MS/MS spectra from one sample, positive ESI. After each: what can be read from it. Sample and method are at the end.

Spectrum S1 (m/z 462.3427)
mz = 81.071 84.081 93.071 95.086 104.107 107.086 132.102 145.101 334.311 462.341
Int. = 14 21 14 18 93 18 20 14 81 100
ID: Tentative formulas, best first: C24H48NO7+ 0.83. If C24H48NO7+: assigned ions: 334.311 C22H40NO+, 145.101 C11H13+, 107.086 C8H11+, 95.086 C7H11+, 93.071 C7H9+, 81.071 C6H9+. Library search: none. Retention time: 586 s.

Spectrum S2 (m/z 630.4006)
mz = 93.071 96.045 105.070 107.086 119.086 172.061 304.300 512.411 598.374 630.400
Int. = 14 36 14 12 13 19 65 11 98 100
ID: Ion formula probably C36H56NO8+. Retention time: 587 s.
Peaks:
93.071: C7H9+
96.045: C5H6NO+
105.070: C8H9+
107.086: C8H11+
119.086: C9H11+
172.061: C7H10NO4+
304.300: C21H38N+
512.411: C33H54NO3+
598.374: C35H52NO7+ (loss of CH4O)
630.400: precursor

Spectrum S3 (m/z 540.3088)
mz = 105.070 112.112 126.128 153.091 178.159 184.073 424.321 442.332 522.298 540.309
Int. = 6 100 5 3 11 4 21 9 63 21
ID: Tentative formulas, best first: C28H47NO7P+ 0.83; C33H43NNaO4+ 0.12. The first would be C28H46NO7P as [M+H]+. If C28H47NO7P+: main product ions: 522.298 C28H45NO6P+, 442.332 C28H44NO3+, 184.073 C5H15NO4P+, 178.159 C12H20N+, 126.128 C8H16N+, 112.112 C7H14N+, 105.070 C8H9+. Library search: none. Retention time: 590 s.

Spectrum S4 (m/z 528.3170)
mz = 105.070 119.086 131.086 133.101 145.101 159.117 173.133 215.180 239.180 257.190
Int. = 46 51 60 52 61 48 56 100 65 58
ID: Ion formula probably C27H46NO9+. Retention time: 585 s.
Peaks:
105.070: C8H9+
119.086: C9H11+
131.086: C10H11+
133.101: C10H13+
145.101: C11H13+
159.117: C12H15+
173.133: C13H17+
215.180: C16H23+
239.180: C18H23+
257.190: C18H25O+

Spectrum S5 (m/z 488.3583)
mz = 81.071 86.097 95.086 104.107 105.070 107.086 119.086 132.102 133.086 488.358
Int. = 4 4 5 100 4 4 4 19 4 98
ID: [M+H]+ of C26H49NO7; probably CCCCCCC=CCCCCCCCC(=O)OCC(O)COC(OCC[N+](C)(C)C)C(=O)[O-] or a near isomer. Retention time: 600 s.
Ranked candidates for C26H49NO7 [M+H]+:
CCCCCCC=CCCCCCCCC(=O)OCC(O)COC(OCC[N+](C)(C)C)C(=O)[O-] (0.71)
not listed (0.29)
Peaks:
95.086: C7H11+
104.107: C5H14NO+
105.070: C8H9+
107.086: C8H11+
119.086: C9H11+
132.102: C6H14NO2+
488.358: precursor

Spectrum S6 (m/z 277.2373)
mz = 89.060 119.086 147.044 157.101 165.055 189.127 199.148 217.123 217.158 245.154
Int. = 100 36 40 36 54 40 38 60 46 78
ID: [M+H]+ of C15H32O4; a weak lead is 2-[2-(2-nonoxyethoxy)ethoxy]ethanol, CCCCCCCCCOCCOCCOCCO or something close to it. Some main peaks are unassigned, so the spectrum may be mixed. Retention time: 601 s.

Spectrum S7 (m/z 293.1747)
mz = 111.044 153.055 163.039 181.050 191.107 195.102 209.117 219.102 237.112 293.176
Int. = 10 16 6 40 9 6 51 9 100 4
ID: Ion C17H25O4+, likely [M+H]+ of C17H24O4; structure open. Retention time: 602 s.
Peaks:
111.044: C6H7O2+
153.055: C8H9O3+
163.039: C9H7O3+
181.050: C9H9O4+
191.107: C12H15O2+
195.102: C11H15O3+ (loss of C6H10O)
209.117: C12H17O3+ (loss of C5H8O)
219.102: C13H15O3+ (loss of C4H10O)
237.112: C13H17O4+ (loss of C4H8)
293.176: precursor

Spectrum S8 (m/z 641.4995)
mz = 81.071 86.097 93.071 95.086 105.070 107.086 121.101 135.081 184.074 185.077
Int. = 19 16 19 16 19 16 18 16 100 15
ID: Fragments with one fitting formula: 135.081 C9H11O+, 121.101 C9H13+, 107.086 C8H11+, 105.070 C8H9+, 95.086 C7H11+, 93.071 C7H9+, 86.097 C5H12N+, 81.071 C6H9+. No formula scored well. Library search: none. Retention time: 595 s.

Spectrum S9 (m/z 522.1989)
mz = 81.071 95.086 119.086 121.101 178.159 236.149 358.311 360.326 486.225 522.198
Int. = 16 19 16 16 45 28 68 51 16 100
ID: Mass differences fit HCl to 486.225. Fragments with one fitting formula: 121.101 C9H13+, 119.086 C9H11+, 95.086 C7H11+, 81.071 C6H9+. No formula scored well. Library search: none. Retention time: 598 s.

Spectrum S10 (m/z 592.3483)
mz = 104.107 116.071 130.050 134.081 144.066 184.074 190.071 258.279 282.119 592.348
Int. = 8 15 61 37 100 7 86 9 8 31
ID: Ion formula probably C32H50NO9+. A better scan would help confirm this. Retention time: 597 s.
Peaks:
104.107: C5H14NO+
116.071: C5H10NO2+
130.050: C5H8NO3+
134.081: C5H12NO3+
144.066: C6H10NO3+
190.071: C7H12NO5+
258.279: C16H36NO+
282.119: C10H20NO8+
592.348: precursor

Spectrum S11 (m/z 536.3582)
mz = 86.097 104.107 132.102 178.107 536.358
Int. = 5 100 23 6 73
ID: Ion formula probably C30H50NO7+. A better scan would help confirm this. Retention time: 588 s.
Peaks:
86.097: C5H12N+
104.107: C5H14NO+
132.102: C6H14NO2+
178.107: C7H16NO4+
536.358: precursor

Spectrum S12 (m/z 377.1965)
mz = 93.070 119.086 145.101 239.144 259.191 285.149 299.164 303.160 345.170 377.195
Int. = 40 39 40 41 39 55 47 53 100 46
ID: Ion C21H29O6+, likely [M+H]+ of C21H28O6; structure open. Class: Prenol lipids. Retention time: 591 s.
Peaks:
93.070: C7H9+
119.086: C9H11+
145.101: C11H13+
239.144: C17H19O+
285.149: C18H21O3+ (loss of C3H8O3)
299.164: C19H23O3+ (loss of C2H6O3)
303.160: C18H23O4+ (loss of C3H6O2)
345.170: C20H25O5+ (loss of CH4O)
377.195: precursor

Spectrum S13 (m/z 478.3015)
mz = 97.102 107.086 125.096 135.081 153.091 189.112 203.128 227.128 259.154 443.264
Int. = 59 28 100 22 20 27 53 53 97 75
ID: Ion formula probably C23H44NO9+. Retention time: 602 s.
Peaks:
97.102: C7H13+
107.086: C8H11+
125.096: C8H13O+
135.081: C9H11O+
153.091: C9H13O2+
189.112: C9H17O4+
203.128: C10H19O4+
227.128: C12H19O4+
259.154: C13H23O5+
443.264: C23H39O8+ (loss of H2O + NH3)

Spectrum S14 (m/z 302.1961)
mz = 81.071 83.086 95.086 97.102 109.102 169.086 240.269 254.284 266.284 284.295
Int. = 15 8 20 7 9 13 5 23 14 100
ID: Ion C15H28NO5+, likely [M+NH4]+ of C15H24O5; structure open. Some main peaks are unassigned, so the spectrum may be mixed. Retention time: 598 s.

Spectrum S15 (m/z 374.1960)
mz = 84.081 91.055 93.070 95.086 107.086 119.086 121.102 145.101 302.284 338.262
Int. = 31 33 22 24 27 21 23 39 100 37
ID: Ion formula probably C21H28NO5+. A better scan would help confirm this. Retention time: 589 s.
Peaks:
84.081: C5H10N+
91.055: C7H7+
93.070: C7H9+
95.086: C7H11+
107.086: C8H11+
119.086: C9H11+
121.102: C9H13+
145.101: C11H13+

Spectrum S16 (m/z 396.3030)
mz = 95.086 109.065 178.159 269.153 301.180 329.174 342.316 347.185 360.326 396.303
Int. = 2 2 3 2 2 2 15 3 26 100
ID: Fragments with one fitting formula: 109.065 C7H9O+, 95.086 C7H11+. No formula scored well. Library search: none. Retention time: 593 s.

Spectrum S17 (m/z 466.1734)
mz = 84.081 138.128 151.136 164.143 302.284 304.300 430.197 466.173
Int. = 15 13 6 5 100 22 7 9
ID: Fragments with one fitting formula: 138.128 C9H16N+, 84.081 C5H10N+. No formula scored well. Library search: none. Retention time: 601 s.

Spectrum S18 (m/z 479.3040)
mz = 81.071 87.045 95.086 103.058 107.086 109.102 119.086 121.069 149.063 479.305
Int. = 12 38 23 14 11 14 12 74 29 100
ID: Ion formula probably C23H44NO9+. What was isolated is the M+1 isotope of that ion. Retention time: 593 s.

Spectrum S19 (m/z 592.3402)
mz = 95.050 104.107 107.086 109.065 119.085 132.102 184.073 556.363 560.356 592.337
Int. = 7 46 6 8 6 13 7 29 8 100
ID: Fragments with one fitting formula: 132.102 C6H14NO2+, 109.065 C7H9O+, 107.086 C8H11+, 104.107 C5H14NO+, 95.050 C6H7O+. No formula scored well. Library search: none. Retention time: 586 s.

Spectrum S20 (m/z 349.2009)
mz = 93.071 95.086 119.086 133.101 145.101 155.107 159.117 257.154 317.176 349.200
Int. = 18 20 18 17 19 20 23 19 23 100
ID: Ion C20H29O5+, likely [M+H]+ of C20H28O5; structure open. Retention time: 600 s.
Peaks:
93.071: C7H9+
95.086: C7H11+
119.086: C9H11+
133.101: C10H13+
145.101: C11H13+
155.107: C9H15O2+
159.117: C12H15+
257.154: C17H21O2+ (loss of C3H8O3)
317.176: C19H25O4+ (loss of CH4O)
349.200: precursor

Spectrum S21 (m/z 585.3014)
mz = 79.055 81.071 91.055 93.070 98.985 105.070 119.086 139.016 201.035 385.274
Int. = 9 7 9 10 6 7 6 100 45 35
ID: Ion formula probably C29H47NO9P+. What was isolated is the M+1 isotope of that ion. Retention time: 597 s.

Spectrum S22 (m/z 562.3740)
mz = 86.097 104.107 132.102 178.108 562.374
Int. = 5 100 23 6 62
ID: [M+H]+ of C32H51NO7; a weak lead is LDGCC 22:6, CCC=CCC=CCC=CCC=CCC=CCC=CCCC(=O)OCC(O)COC(OCC[N+](C)(C)C)C(=O)[O-] or something close to it. Class: Glycerolipids. Retention time: 600 s.
Ranked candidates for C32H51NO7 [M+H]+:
LDGCC 22:6, CCC=CCC=CCC=CCC=CCC=CCC=CCCC(=O)OCC(O)COC(OCC[N+](C)(C)C)C(=O)[O-] (0.66)
CCC=CCC=CCC=CCC=CCC=CCC=CCCC(=O)OC(CO)COC(OCC[N+](C)(C)C)C(=O)[O-] (in silico) (0.03)
not listed (0.31)
Peaks:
86.097: C5H12N+
104.107: C5H14NO+
132.102: C6H14NO2+
178.108: C7H16NO4+
562.374: precursor

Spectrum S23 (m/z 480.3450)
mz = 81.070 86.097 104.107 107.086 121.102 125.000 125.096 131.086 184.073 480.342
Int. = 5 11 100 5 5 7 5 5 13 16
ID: Likely the lipid LPC O-16:1 (C24H50NO6P, [M+H]+). Retention time: 601 s.
Peaks:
81.070: C6H9+
86.097: C5H12N+
104.107: C5H14NO+
107.086: C8H11+
121.102: C9H13+
125.000: C2H6O4P+
125.096: C8H13O+
131.086: C10H11+
184.073: C5H15NO4P+
480.342: precursor

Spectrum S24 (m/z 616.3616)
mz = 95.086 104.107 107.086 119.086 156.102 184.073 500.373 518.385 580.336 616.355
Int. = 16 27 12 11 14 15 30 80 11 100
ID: Fragments with one fitting formula: 156.102 C8H14NO2+, 119.086 C9H11+, 107.086 C8H11+, 104.107 C5H14NO+, 95.086 C7H11+. No formula scored well. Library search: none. Retention time: 602 s.

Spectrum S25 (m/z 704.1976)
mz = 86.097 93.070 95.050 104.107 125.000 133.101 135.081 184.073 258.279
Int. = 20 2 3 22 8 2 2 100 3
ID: Fragments with one fitting formula: 104.107 C5H14NO+, 86.097 C5H12N+. No formula scored well. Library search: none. Retention time: 599 s.

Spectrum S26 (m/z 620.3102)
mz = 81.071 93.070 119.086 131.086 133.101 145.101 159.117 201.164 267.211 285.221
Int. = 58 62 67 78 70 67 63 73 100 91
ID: Fragments with one fitting formula: 145.101 C11H13+, 133.101 C10H13+, 131.086 C10H11+, 119.086 C9H11+, 93.070 C7H9+, 81.071 C6H9+. No formula scored well. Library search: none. Retention time: 590 s.

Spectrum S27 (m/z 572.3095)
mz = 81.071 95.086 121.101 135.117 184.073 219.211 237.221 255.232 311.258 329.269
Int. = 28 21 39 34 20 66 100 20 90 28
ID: Likely the lipid SQMG 16:1 (C25H46O11S, [M+NH4]+). Retention time: 596 s.
Peaks:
81.071: C6H9+
95.086: C7H11+
121.101: C9H13+
135.117: C10H15+
184.073: C9H12O4+•
219.211: C16H27+
237.221: C16H29O+
255.232: C16H31O2+
329.269: C19H37O4+

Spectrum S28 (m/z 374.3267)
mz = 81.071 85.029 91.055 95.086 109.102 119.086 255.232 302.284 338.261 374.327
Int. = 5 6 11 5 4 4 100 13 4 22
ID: Ion formula probably C21H44NO4+. Retention time: 596 s.
Peaks:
81.071: C6H9+
85.029: C4H5O2+
91.055: C7H7+
95.086: C7H11+
109.102: C8H13+
119.086: C9H11+
255.232: C16H31O2+
374.327: precursor

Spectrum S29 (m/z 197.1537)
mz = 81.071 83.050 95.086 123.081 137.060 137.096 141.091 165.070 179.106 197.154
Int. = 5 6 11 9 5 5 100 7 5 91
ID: Ion C12H21O2+, likely [M+H]+ of C12H20O2; structure open. Retention time: 595 s.
Peaks:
81.071: C6H9+
83.050: C5H7O+
95.086: C7H11+
123.081: C8H11O+ (loss of C4H10O)
137.096: C9H13O+ (loss of C3H8O)
141.091: C8H13O2+ (loss of C4H8)
197.154: precursor

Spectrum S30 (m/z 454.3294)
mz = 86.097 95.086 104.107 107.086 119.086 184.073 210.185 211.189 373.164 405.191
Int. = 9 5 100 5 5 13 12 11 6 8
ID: A weak lead: LPC O-14:0, C22H48NO6P, [M+H]+. Retention time: 592 s.
Peaks:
86.097: C5H12N+
95.086: C7H11+
104.107: C5H14NO+
107.086: C8H11+
119.086: C9H11+
184.073: C5H15NO4P+
210.185: C13H24NO+

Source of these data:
Source given for the study: environmental samples
Mass spectrometer: Q Exactive
Sample: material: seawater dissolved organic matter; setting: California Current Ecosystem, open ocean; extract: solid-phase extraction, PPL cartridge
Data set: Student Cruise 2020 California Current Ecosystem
